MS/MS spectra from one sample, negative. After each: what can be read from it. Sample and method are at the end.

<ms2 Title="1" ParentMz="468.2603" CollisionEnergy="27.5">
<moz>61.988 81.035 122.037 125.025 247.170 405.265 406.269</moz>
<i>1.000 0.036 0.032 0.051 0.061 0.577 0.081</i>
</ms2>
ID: Best ion formula, uncertain: C24H38NO8-. Confidence 0.68.
Peaks:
247.170 C16H23O2-
125.025 C6H5O3-

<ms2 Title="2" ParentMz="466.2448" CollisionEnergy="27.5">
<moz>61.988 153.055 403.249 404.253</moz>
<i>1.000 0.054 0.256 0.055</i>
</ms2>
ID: Best ion formula, uncertain: C24H36NO8-. Confidence 0.64.
Peaks:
153.055 C8H9O3-

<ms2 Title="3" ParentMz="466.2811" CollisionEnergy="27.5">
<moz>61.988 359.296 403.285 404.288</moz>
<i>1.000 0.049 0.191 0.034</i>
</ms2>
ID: Best ion formula, uncertain: C25H40NO7-. Confidence 0.86.
Peaks:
359.296 C24H39O2-

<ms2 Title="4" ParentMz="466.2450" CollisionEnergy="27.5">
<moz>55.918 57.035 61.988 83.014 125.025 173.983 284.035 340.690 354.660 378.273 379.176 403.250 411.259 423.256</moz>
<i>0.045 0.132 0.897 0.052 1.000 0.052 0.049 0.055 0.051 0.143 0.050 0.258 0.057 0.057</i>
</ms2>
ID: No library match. Tentative formulas, best first: C24H36NO8- (score 0.80, explains 58%). If C24H36NO8-: fragment formulas: 125.025 C6H5O3-, 83.014 C4H3O2-, 57.035 C3H5O-.

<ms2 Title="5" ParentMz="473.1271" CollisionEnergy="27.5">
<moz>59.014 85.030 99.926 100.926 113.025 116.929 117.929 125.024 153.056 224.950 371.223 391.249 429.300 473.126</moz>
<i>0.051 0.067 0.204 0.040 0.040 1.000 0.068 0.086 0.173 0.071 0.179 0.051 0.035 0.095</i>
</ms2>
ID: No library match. No confident formula. Small ions: 153.056 C8H9O3-, 125.024 C6H5O3-, 85.030 C4H5O2-, 59.014 C2H3O2-.

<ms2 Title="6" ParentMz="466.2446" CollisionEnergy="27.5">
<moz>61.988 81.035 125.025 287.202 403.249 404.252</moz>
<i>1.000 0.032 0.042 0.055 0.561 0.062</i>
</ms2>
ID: Best ion formula, uncertain: C24H36NO8-. Confidence 0.64.
Peaks:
287.202 C19H27O2-
125.025 C6H5O3-

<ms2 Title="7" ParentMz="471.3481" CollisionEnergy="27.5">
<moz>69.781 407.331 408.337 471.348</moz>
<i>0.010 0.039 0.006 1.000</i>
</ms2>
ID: Best ion formula, uncertain: C30H47O4-.

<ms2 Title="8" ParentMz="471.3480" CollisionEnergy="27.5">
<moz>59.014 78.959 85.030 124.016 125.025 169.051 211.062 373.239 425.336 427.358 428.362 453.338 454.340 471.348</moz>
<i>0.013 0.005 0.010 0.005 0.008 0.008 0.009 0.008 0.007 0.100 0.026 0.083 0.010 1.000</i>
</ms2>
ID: The ion is C30H47O4-.

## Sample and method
Source given for the study: Syzygium hancei
Instrument: Q Exactive
Data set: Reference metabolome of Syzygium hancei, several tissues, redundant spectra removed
